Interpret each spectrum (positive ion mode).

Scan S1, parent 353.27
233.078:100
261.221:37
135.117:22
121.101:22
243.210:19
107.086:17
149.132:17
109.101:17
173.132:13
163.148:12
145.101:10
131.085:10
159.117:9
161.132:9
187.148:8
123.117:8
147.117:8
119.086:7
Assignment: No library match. Formula: undetermined. Fragments with one fitting formula: 163.148 C12H19+, 161.132 C12H17+, 149.132 C11H17+, 147.117 C11H15+, 145.101 C11H13+, 135.117 C10H15+, 131.085 C10H11+, 123.117 C9H15+, 119.086 C9H11+, 109.101 C8H13+, 107.086 C8H11+. Eluted at 5.0 min.

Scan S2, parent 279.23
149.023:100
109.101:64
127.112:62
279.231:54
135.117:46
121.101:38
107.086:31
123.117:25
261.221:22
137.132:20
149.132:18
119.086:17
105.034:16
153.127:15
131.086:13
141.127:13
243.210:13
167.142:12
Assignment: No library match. Formula: undetermined. Fragments with one fitting formula: 153.127 C10H17O+, 149.132 C11H17+, 141.127 C9H17O+, 137.132 C10H17+, 135.117 C10H15+, 127.112 C8H15O+, 123.117 C9H15+, 119.086 C9H11+. Eluted at 5.0 min.

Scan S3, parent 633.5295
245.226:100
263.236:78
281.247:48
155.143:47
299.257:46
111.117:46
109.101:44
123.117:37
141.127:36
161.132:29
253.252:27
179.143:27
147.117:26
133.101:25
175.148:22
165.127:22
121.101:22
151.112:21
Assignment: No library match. Formula: undetermined. Fragments with one fitting formula: 165.127 C11H17O+, 161.132 C12H17+, 155.143 C10H19O+, 151.112 C10H15O+, 147.117 C11H15+, 141.127 C9H17O+, 133.101 C10H13+, 123.117 C9H15+, 111.117 C8H15+, 109.101 C8H13+. Eluted at 5.1 min.

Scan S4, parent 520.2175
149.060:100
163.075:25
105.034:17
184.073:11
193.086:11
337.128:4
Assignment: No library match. Formula: undetermined. Eluted at 5.1 min.

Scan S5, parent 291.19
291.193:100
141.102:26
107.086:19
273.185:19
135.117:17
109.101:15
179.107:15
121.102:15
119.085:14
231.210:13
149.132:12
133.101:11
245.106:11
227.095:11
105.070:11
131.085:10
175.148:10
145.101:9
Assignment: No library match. Formula: undetermined. Fragments with one fitting formula: 149.132 C11H17+, 145.101 C11H13+, 141.102 C7H13N2O+, 135.117 C10H15+, 133.101 C10H13+, 131.085 C10H11+, 119.085 C9H11+, 109.101 C8H13+, 107.086 C8H11+, 105.070 C8H9+. Eluted at 5.1 min.

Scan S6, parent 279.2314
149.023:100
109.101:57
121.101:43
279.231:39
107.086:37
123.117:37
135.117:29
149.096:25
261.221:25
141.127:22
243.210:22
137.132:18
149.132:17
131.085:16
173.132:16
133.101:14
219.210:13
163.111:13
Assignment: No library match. Formula: undetermined. Fragments with one fitting formula: 163.111 C11H15O+, 149.132 C11H17+, 141.127 C9H17O+, 137.132 C10H17+, 135.117 C10H15+, 133.101 C10H13+, 123.117 C9H15+, 109.101 C8H13+, 107.086 C8H11+. Eluted at 5.2 min.

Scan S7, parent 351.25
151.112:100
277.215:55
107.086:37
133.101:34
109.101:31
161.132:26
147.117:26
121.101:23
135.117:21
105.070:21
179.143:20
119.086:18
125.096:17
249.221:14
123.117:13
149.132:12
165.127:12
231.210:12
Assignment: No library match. Formula: undetermined. Fragments with one fitting formula: 151.112 C10H15O+, 149.132 C11H17+, 147.117 C11H15+, 135.117 C10H15+, 133.101 C10H13+, 125.096 C8H13O+, 123.117 C9H15+, 119.086 C9H11+, 109.101 C8H13+, 107.086 C8H11+, 105.070 C8H9+. Eluted at 5.2 min.

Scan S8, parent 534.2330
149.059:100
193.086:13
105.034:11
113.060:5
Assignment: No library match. Formula: undetermined. Eluted at 5.2 min.

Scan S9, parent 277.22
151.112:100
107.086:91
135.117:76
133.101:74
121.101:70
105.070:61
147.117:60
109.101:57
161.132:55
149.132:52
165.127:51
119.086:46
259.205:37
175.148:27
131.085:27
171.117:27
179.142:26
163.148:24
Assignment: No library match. Formula: undetermined. Eluted at 5.2 min.

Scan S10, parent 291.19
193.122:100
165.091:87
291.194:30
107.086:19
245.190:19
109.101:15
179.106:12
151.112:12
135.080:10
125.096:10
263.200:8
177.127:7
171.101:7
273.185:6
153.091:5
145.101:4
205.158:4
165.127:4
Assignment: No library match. Formula: undetermined. Fragments with one fitting formula: 125.096 C8H13O+, 109.101 C8H13+, 107.086 C8H11+. Eluted at 5.2 min.

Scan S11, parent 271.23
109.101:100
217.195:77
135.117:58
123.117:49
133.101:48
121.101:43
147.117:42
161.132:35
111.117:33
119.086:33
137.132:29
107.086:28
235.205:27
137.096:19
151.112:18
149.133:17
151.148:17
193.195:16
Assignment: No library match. Formula: undetermined. Eluted at 5.2 min.

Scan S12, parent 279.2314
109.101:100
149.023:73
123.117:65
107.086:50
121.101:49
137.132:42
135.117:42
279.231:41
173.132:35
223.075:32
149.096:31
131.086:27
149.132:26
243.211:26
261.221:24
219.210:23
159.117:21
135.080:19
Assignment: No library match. Formula: undetermined. Fragments with one fitting formula: 149.132 C11H17+, 149.096 C10H13O+, 137.132 C10H17+, 135.117 C10H15+, 135.080 C9H11O+, 123.117 C9H15+, 109.101 C8H13+, 107.086 C8H11+. Eluted at 5.3 min.

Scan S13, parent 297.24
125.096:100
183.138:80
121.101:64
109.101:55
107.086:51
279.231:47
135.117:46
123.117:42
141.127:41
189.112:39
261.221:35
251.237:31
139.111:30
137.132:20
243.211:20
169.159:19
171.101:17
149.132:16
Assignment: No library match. Formula: undetermined. Eluted at 5.3 min.

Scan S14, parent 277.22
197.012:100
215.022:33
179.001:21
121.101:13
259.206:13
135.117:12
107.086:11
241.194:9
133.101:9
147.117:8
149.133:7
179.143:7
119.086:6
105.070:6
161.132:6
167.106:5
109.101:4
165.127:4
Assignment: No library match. Formula: undetermined. Eluted at 5.3 min.

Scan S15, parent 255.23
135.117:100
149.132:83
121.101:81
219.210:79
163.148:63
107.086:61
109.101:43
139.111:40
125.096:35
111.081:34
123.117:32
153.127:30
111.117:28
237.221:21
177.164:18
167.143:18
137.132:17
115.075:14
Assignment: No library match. Formula: undetermined. Fragments with one fitting formula: 167.143 C11H19O+, 153.127 C10H17O+, 139.111 C9H15O+, 137.132 C10H17+, 125.096 C8H13O+, 123.117 C9H15+, 115.075 C6H11O2+. Eluted at 5.3 min.

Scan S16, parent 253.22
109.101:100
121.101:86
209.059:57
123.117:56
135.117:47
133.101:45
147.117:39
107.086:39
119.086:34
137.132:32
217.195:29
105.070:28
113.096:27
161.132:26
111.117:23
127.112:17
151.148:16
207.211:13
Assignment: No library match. Formula: undetermined. Eluted at 5.4 min.

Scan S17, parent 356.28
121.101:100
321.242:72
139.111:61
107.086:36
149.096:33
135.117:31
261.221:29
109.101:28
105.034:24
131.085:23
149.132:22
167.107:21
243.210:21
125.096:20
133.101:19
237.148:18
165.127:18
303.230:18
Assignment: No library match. Formula: undetermined. Fragments with one fitting formula: 165.127 C11H17O+, 149.132 C11H17+, 135.117 C10H15+, 133.101 C10H13+, 131.085 C10H11+, 125.096 C8H13O+, 109.101 C8H13+, 107.086 C8H11+. Eluted at 5.4 min.

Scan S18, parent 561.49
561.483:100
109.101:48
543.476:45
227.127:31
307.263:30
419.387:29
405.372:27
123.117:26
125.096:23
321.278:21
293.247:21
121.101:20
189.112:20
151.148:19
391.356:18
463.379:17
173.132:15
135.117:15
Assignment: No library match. Formula: undetermined. Fragments with one fitting formula: 173.132 C13H17+, 151.148 C11H19+, 135.117 C10H15+, 125.096 C8H13O+, 123.117 C9H15+, 109.101 C8H13+. Eluted at 5.5 min.

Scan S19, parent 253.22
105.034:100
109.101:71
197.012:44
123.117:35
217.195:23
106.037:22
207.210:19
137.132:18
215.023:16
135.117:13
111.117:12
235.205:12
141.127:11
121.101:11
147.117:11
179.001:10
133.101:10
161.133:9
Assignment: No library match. Formula: undetermined. Eluted at 5.5 min.

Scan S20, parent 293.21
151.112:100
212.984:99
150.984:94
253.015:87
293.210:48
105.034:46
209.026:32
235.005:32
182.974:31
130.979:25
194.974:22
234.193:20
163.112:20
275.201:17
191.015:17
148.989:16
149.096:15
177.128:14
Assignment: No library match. Formula: undetermined. Fragments with one fitting formula: 163.112 C11H15O+, 151.112 C10H15O+, 149.096 C10H13O+. Eluted at 5.5 min.

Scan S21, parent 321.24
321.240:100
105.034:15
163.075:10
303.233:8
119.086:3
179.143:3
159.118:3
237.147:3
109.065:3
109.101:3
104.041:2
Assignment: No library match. Formula: undetermined. Fragments with one fitting formula: 119.086 C9H11+, 109.101 C8H13+, 109.065 C7H9O+. Eluted at 5.5 min.

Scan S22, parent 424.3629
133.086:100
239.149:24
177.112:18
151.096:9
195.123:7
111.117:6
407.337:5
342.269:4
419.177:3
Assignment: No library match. Formula: undetermined. Fragments with one fitting formula: 133.086 C6H13O3+, 111.117 C8H15+. Eluted at 5.6 min.

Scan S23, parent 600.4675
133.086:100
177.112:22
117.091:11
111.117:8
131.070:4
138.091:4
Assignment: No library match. Formula: undetermined. Fragments with one fitting formula: 133.086 C6H13O3+, 117.091 C6H13O2+, 111.117 C8H15+. Eluted at 5.7 min.

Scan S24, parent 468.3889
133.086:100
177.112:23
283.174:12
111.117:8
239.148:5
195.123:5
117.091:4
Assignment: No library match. Formula: undetermined. Fragments with one fitting formula: 133.086 C6H13O3+, 111.117 C8H15+. Eluted at 5.7 min.

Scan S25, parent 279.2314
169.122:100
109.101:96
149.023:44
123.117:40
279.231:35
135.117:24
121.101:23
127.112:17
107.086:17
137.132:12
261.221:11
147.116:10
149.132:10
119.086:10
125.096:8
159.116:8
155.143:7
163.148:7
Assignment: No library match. Formula: undetermined. Fragments with one fitting formula: 169.122 C10H17O2+, 163.148 C12H19+, 155.143 C10H19O+, 149.132 C11H17+, 147.116 C11H15+, 137.132 C10H17+, 135.117 C10H15+, 127.112 C8H15O+, 125.096 C8H13O+, 123.117 C9H15+, 119.086 C9H11+, 109.101 C8H13+, 107.086 C8H11+. Eluted at 5.7 min.

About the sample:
Listed for the study as a whole: Homo sapiens, Felis catus
Mass spectrometer: qExactive
Sample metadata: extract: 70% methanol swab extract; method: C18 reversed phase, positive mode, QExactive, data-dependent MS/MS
Title: Fermentation Festival Samples GNPS
